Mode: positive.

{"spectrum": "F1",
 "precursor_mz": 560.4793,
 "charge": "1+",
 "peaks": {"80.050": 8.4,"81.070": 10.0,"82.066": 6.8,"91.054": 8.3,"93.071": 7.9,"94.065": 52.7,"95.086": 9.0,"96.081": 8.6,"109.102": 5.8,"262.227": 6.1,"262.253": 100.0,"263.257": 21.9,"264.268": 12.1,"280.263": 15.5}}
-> By mass alone: 96.081 C6H10N+, 95.086 C7H11+, 94.065 C6H8N+, 93.071 C7H9+, 91.054 C7H7+, 82.066 C5H8N+, 81.070 C6H9+, 80.050 C5H6N+. Candidate ion formulas, none certain: C34H62N3O3+ (77% of fragment height). Eluted at 5.3 min.

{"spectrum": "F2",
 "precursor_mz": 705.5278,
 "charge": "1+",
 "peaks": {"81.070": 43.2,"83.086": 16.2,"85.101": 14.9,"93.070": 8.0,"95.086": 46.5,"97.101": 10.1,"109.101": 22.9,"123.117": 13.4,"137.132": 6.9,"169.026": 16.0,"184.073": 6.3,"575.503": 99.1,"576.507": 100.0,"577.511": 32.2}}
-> Composition C38H75NO8P+; not identified further. The selected precursor is its M+1 isotope peak. Eluted at 5.4 min.

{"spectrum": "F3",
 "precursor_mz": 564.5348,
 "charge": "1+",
 "peaks": {"81.070": [17.5, "C6H9+"],"94.065": [19.8, "C6H8N+"],"95.086": [15.9, "C7H11+"],"262.253": [22.3, "C18H32N+"],"266.284": [57.5, "C18H36N+"],"281.295": 34.9,"282.278": [100.0, "C18H36NO+"],"284.294": [38.6, "C18H38NO+"],"299.305": 16.6,"308.294": [19.2, "C20H38NO+"],"309.326": 24.1,"310.309": [94.4, "C20H40NO+"],"327.338": 19.8,"546.526": [15.3, "C36H68NO2+ loss of H2O"]}}
-> A weak lead: Cer 36:2;O2, C36H69NO3, [M+H]+. Eluted at 5.7 min.

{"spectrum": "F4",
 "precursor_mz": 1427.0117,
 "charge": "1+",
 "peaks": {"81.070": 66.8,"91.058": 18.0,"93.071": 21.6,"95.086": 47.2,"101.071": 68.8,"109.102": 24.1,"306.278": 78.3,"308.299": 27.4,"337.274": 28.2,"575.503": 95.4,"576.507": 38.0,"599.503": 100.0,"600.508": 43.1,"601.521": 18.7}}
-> By mass alone: 101.071 C4H9N2O+, 95.086 C7H11+, 81.070 C6H9+. Eluted at 5.9 min.

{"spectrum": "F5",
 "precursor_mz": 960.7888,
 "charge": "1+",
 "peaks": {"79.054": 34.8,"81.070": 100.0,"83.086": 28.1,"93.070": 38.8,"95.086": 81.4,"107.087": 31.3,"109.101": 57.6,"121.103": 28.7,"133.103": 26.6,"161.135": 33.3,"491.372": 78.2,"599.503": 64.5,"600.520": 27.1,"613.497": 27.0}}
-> By mass alone: 109.101 C8H13+, 107.087 C8H11+, 95.086 C7H11+, 93.070 C7H9+, 83.086 C6H11+, 81.070 C6H9+, 79.054 C6H7+. Eluted at 6.2 min.

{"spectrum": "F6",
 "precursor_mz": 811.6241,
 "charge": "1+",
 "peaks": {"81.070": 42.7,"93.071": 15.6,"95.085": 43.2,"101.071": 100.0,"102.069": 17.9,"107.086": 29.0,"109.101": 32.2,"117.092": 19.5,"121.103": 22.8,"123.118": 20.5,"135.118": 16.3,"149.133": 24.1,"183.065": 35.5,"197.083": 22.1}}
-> By mass alone: 149.133 C11H17+, 109.101 C8H13+, 107.086 C8H11+, 101.071 C4H9N2O+, 95.085 C7H11+, 93.071 C7H9+, 81.070 C6H9+. Eluted at 6.3 min.

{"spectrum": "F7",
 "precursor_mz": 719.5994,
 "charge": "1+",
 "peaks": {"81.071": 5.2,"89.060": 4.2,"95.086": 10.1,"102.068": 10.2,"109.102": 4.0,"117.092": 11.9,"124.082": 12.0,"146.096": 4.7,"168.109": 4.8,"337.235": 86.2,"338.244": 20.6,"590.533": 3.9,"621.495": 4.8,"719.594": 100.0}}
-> By mass alone: 95.086 C7H11+, 81.071 C6H9+. Eluted at 6.5 min.

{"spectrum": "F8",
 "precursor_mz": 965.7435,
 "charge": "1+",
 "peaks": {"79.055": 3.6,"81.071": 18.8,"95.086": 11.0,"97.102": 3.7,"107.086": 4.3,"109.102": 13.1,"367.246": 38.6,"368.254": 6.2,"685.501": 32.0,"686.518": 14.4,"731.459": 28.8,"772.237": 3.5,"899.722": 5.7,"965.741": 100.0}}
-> By mass alone: 109.102 C8H13+, 107.086 C8H11+, 97.102 C7H13+, 95.086 C7H11+, 81.071 C6H9+, 79.055 C6H7+. Eluted at 6.5 min.

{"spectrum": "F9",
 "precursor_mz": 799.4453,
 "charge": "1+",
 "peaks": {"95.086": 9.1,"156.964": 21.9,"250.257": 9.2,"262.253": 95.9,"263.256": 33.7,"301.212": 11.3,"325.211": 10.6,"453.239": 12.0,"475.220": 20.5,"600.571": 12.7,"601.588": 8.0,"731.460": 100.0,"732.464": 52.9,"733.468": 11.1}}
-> By mass alone: 95.086 C7H11+. Eluted at 6.6 min.

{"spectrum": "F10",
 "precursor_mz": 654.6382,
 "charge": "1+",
 "peaks": {"81.071": [13.8, "C6H9+"],"95.087": [15.3, "C7H11+"],"109.102": [8.3, "C8H13+"],"264.268": [65.9, "C18H34N+"],"265.276": 17.0,"282.279": [79.4, "C18H36NO+"],"283.287": 17.6,"300.289": [58.4, "C18H38NO2+"],"318.306": 20.2,"354.380": 18.9,"618.627": 7.9,"636.628": [100.0, "C41H82NO3+ loss of H2O"],"637.635": 58.0,"638.647": 15.7}}
-> Ion C41H84NO4+, likely [M+H]+ of C41H83NO4; structure open. Eluted at 6.7 min.

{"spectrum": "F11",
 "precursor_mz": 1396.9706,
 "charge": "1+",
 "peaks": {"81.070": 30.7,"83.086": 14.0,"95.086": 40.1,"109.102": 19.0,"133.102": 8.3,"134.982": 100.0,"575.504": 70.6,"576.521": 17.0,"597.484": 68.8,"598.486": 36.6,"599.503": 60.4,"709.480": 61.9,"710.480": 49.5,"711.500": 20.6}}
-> By mass alone: 95.086 C7H11+, 83.086 C6H11+, 81.070 C6H9+. Eluted at 6.8 min.

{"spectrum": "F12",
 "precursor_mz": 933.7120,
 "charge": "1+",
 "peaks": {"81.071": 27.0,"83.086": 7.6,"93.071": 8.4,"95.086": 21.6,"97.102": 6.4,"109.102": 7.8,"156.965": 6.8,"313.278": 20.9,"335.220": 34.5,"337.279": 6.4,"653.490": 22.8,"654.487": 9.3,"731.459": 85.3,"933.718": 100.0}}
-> By mass alone: 97.102 C7H13+, 95.086 C7H11+, 93.071 C7H9+, 83.086 C6H11+, 81.071 C6H9+. Eluted at 6.9 min.

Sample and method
Species: Zea mays with Bacillus subtilis
MS platform: Q-Exactive
Preparation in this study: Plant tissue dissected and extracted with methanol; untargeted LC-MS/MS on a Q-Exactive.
Treatment: Bacillus subtilis inoculation
Material: corn plant tissue
Extract: methanol
Data set: Corn-Bacillus Interaction V
Keywords: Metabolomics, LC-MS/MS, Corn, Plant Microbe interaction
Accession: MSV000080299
